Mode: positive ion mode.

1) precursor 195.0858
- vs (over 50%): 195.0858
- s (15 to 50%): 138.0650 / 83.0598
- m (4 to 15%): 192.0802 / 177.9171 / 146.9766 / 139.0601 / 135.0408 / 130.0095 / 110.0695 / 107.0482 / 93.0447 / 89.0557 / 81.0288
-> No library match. Formula: undetermined. Small ions: 93.0447 C5H5N2+, 83.0598 C4H7N2+. Eluted at 133 s.

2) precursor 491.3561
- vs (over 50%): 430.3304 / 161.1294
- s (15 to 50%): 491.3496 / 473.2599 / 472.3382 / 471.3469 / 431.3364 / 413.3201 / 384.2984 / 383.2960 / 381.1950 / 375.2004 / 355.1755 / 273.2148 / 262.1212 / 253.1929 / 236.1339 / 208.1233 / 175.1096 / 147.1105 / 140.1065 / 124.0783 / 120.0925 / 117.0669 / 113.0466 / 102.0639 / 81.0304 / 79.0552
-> Tentative composition C29H48NO5+. The selected precursor is its M+1 isotope peak. Eluted at 255 s.

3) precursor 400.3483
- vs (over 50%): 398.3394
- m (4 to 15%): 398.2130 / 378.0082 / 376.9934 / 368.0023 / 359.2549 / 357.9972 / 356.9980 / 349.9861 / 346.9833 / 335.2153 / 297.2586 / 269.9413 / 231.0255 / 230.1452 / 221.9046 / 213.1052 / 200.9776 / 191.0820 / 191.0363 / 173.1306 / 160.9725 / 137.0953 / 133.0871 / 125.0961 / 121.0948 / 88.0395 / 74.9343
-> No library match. Formula: undetermined. Small ions: 125.0961 C8H13O+, 88.0395 C3H6NO2+. Eluted at 274 s.

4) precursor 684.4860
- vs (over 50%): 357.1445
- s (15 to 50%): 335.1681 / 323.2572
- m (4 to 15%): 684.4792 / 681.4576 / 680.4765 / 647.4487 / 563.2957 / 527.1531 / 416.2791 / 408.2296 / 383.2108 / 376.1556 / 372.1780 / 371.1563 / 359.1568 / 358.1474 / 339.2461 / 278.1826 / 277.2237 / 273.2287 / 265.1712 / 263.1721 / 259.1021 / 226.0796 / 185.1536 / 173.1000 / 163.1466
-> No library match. Formula: undetermined. Eluted at 320 s.

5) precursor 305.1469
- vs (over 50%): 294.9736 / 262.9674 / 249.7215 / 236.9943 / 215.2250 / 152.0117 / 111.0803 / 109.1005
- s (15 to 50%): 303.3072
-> Tentative composition C14H22N2NaO4+. This scan alone may not settle the call. Eluted at 583 s.

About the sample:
Species: Homo sapiens
Mass spectrometer: maXis
Study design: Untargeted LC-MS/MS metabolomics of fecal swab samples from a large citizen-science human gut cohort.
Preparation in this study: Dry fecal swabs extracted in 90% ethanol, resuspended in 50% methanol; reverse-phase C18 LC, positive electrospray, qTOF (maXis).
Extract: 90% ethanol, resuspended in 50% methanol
Clinical group: unhealthy (not otherwise specified)
Material: feces
Study: AmericanGut3K dataset
Tags: Fecal
